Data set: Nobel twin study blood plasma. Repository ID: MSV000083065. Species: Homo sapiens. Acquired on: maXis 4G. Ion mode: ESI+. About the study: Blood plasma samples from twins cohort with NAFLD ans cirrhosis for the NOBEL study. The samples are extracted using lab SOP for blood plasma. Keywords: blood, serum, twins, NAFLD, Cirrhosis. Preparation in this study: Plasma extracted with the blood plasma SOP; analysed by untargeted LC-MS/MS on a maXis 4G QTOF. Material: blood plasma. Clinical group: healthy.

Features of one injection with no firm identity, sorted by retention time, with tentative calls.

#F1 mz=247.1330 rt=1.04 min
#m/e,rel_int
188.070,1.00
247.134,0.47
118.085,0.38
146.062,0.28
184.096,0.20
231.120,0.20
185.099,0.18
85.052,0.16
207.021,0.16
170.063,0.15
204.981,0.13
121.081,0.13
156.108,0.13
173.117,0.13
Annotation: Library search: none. Formula: undetermined.

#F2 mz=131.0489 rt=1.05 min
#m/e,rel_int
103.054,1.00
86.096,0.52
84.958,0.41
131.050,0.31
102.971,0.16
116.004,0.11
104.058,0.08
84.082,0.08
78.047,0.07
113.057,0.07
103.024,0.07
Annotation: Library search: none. Formula: undetermined. Precursor loses CO to 103.054. By mass alone: 103.054 C8H7+.

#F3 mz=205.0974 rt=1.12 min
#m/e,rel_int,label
188.071,1.00,C11H10NO2+
146.060,0.38,C9H8NO+
118.066,0.13,C8H8N+
189.076,0.12,
144.080,0.11,C10H10N+
159.092,0.10,C10H11N2+
205.096,0.09,C11H13N2O2+ (precursor)
84.960,0.06,
Annotation: C11H13N2O2+; most likely C11H12N2O2 as [M+H]+. No structure assigned. A better scan would help confirm this. Estimated probability 0.92.
Chance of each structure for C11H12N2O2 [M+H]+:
  2-(1H-indol-3-ylmethylamino)acetic acid, O=C(O)CNCc1c[nH]c2ccccc12 (0.46)
  Tryptophan, NC(Cc1c[nH]c2ccccc12)C(=O)O (0.08)
  none of these (0.46)

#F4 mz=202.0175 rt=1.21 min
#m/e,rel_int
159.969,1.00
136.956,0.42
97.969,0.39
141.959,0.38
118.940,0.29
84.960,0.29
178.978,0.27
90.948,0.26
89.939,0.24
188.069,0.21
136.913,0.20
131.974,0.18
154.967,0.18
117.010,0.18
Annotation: Reads as inorganic or metal-containing ion. Estimated probability 0.65.

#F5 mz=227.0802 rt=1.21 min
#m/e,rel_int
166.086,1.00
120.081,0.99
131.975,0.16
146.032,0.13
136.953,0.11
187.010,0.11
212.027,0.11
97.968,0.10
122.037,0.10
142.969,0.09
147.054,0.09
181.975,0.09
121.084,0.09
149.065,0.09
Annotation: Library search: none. Formula: undetermined. By mass alone: 120.081 C8H10N+. Possible markers: 120.081 (phenylalanine immonium).

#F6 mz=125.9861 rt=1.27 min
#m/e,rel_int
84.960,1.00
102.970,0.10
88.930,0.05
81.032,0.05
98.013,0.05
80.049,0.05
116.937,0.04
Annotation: Probably not a sample metabolite as such: calcium adduct ion, CaC3H4NO2+. Estimated probability 0.65.

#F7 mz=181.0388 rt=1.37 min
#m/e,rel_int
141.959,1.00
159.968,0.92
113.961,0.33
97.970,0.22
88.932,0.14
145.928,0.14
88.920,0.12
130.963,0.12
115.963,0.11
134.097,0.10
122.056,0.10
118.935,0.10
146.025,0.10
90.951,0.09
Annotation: Reads as inorganic or metal-containing ion. Estimated probability 0.65.

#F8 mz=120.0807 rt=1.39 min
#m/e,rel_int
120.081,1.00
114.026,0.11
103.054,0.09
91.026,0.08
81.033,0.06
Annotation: Best ion formula, uncertain: C8H10N+.

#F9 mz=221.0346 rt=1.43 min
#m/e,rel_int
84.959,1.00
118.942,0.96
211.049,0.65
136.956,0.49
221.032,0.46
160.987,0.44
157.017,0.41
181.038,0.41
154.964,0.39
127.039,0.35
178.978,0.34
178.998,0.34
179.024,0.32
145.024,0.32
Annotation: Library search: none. Formula: undetermined. Precursor loses C2H2O to 179.024.

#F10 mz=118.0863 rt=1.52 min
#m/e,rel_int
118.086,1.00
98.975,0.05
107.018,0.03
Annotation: Composition C5H12NO2+; not identified further.

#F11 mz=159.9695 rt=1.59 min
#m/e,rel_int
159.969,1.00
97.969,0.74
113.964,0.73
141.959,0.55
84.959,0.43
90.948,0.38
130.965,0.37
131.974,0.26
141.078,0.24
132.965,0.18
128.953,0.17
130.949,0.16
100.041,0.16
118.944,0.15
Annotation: Reads as inorganic or metal-containing ion. Estimated probability 0.65.

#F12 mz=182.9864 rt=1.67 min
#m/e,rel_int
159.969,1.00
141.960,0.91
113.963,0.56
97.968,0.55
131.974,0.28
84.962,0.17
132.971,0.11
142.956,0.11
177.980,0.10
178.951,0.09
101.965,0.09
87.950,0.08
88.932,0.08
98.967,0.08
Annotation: Reads as inorganic or metal-containing ion. Estimated probability 0.80.

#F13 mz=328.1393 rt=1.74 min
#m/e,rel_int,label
310.128,1.00,C15H20NO6+
264.124,0.23,C14H18NO4+
292.123,0.19,
132.082,0.19,C9H10N+
166.086,0.19,C9H12NO2+
178.090,0.14,
282.138,0.13,
161.068,0.12,
120.079,0.11,
112.040,0.11,C5H6NO2+
247.114,0.10,
311.134,0.09,
270.017,0.07,
130.065,0.06,C9H8N+
Annotation: C15H22NO7+; most likely C15H21NO7 as [M+H]+. No structure assigned. Estimated probability 0.77.

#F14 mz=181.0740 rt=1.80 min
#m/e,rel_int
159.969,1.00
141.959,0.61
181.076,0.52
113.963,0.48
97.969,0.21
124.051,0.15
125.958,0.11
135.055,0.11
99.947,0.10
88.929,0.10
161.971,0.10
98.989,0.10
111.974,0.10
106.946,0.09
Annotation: Reads as inorganic or metal-containing ion. A better scan would help confirm this. Estimated probability 0.78.

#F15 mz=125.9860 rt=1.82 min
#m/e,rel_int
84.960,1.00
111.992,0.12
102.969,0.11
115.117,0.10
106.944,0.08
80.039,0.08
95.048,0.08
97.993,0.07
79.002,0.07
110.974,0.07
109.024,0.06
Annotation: Probably not a sample metabolite as such: calcium adduct ion, CaC3H4NO2+. Estimated probability 0.85.

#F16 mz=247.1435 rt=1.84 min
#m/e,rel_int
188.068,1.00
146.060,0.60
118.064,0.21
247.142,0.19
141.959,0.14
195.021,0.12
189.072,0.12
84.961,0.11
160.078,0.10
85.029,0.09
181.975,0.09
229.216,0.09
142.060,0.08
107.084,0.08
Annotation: Composition C14H19N2O2+; not identified further. A better scan would help confirm this. Much of the strong signal is not assigned to this ion.

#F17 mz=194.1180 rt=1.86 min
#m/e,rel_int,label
194.119,1.00,C11H16NO2+ (precursor)
135.044,0.48,C8H7O2+
148.992,0.11,
119.086,0.08,C9H11+
170.974,0.07,
141.969,0.06,
100.994,0.05,
135.018,0.05,
175.092,0.05,
128.984,0.05,
182.966,0.05,
133.926,0.05,
107.009,0.04,
164.982,0.04,
Annotation: Best ion formula, uncertain: C11H16NO2+. Estimated probability 0.74.

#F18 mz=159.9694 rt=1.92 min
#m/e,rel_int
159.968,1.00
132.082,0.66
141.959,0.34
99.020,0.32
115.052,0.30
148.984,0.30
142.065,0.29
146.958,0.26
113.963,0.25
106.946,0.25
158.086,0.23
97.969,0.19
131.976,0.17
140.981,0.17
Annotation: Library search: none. Formula: undetermined. Precursor loses H2O to 141.959.

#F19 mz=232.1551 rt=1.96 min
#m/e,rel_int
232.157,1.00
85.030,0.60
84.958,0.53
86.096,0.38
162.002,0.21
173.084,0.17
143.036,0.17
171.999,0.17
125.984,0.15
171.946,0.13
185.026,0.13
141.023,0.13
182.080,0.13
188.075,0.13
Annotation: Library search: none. Formula: undetermined. Precursor loses C6H10O4 to 86.096. By mass alone: 86.096 C5H12N+. Possible markers: 86.096 (leucine or isoleucine immonium).

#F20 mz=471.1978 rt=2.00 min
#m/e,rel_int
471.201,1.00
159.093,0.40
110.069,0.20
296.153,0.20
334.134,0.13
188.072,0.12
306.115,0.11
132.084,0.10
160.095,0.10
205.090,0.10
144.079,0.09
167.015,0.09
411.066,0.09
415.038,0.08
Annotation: Best ion formula, uncertain: C22H27N6O6+. A better scan would help confirm this.

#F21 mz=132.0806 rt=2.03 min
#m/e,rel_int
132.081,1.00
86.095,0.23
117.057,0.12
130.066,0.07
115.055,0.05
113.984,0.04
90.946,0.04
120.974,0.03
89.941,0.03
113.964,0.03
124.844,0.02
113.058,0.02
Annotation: Composition C9H10N+; not identified further. A better scan would help confirm this.

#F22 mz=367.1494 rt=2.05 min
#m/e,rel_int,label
349.140,1.00,C17H21N2O6+
229.097,0.59,C13H13N2O2+
188.072,0.50,
367.152,0.44,C17H23N2O7+ (precursor)
332.113,0.36,C17H18NO6+
156.082,0.29,C11H10N+
130.066,0.28,C9H8N+
350.145,0.22,
146.061,0.22,C9H8NO+
276.129,0.21,
144.081,0.21,C10H10N+
205.098,0.20,C11H13N2O2+
127.055,0.16,
230.100,0.16,
Annotation: [M+H]+ of C17H22N2O7; probably 1-beta-D-Glucopyranosyl-L-tryptophan, NC(Cc1cn(C2OC(CO)C(O)C(O)C2O)c2ccccc12)C(=O)O or a near isomer. Estimated probability 0.71.
Chance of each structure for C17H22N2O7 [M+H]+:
  1-beta-D-Glucopyranosyl-L-tryptophan, NC(Cc1cn(C2OC(CO)C(O)C(O)C2O)c2ccccc12)C(=O)O (0.10)
  Tryptophan 2-C-mannoside, NC(Cc1c(C2OC(CO)C(O)C(O)C2O)[nH]c2ccccc12)C(=O)O (0.10)
  none of these (0.80)

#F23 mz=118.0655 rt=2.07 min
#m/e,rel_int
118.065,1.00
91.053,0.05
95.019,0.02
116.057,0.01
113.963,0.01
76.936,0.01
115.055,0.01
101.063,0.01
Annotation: Composition C8H8N+; not identified further. A better scan would help confirm this.

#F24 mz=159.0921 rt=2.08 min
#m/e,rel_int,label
159.092,1.00,C10H11N2+ (precursor)
132.081,0.25,C9H10N+
130.065,0.12,C9H8N+
142.064,0.09,
117.060,0.05,
133.083,0.04,
118.067,0.02,
112.110,0.02,
140.106,0.02,
101.067,0.02,
125.009,0.02,
141.063,0.01,
113.963,0.01,
113.094,0.01,
Annotation: C10H11N2+; most likely C10H10N2 as [M+H]+. No structure assigned. A better scan would help confirm this. Estimated probability 0.79.
Chance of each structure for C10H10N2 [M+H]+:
  1,2,3,4-tetrahydropyrrolo[2,3-b]indole, c1ccc2c3c([nH]c2c1)NCC3 (0.34)
  3-(aziridin-2-yl)-1H-indole, c1ccc2c(C3CN3)c[nH]c2c1 (0.05)
  2-(1H-indol-3-yl)ethanimine, N=CCc1c[nH]c2ccccc12 (0.03)
  none of these (0.58)

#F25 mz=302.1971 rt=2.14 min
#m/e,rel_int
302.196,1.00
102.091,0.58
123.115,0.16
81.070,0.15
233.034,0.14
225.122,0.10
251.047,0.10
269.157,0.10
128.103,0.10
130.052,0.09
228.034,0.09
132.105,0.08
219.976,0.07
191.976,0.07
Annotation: Best ion formula, uncertain: C15H28NO5+. A better scan would help confirm this.

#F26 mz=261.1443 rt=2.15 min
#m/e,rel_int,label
132.102,1.00,C6H14NO2+
261.146,0.65,C11H21N2O5+ (precursor)
244.119,0.47,C11H18NO5+
86.097,0.41,C5H12N+
198.114,0.25,
130.051,0.21,
84.044,0.18,C4H6NO+
133.106,0.12,
199.112,0.10,
243.137,0.08,
87.099,0.07,
142.051,0.07,
86.061,0.07,C4H8NO+
251.040,0.07,
Annotation: Tentatively gamma-Glutamylleucine, CC(C)CC(NC(=O)CCC(N)C(=O)O)C(=O)O or a related isomer (C11H20N2O5, [M+H]+). Likely class: Carboxylic acids and derivatives. A better scan would help confirm this. Estimated probability 0.54.
Chance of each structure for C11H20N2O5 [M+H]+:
  gamma-Glutamylleucine, CC(C)CC(NC(=O)CCC(N)C(=O)O)C(=O)O (0.36)
  gamma-Glu-Ile, CCC(C)C(NC(=O)CCC(N)C(=O)O)C(=O)O (0.22)
  Glu-Leu, CC(C)CC(NC(=O)C(N)CCC(=O)O)C(=O)O (0.04)
  2-[[(4S)-4-amino-4-carboxybutanoyl]amino]hexanoic acid, CCCCC(NC(=O)CCC(N)C(=O)O)C(=O)O (0.03)
  none of these (0.35)

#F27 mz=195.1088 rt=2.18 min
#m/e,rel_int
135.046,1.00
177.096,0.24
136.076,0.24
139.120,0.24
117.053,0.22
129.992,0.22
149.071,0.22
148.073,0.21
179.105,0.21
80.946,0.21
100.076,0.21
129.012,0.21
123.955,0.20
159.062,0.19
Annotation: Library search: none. Formula: undetermined.

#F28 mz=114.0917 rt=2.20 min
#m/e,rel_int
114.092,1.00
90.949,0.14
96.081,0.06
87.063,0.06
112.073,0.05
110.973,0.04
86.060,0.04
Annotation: Composition C6H12NO+; not identified further. A better scan would help confirm this.

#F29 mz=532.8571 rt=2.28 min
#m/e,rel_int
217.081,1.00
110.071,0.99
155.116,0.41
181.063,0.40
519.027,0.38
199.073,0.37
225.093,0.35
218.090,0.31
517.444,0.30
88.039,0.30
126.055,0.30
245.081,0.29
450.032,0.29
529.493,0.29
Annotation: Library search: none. Formula: undetermined. By mass alone: 126.055 C6H8NO2+, 110.071 C5H8N3+, 88.039 C3H6NO2+. Possible markers: 110.071 (histidine immonium).
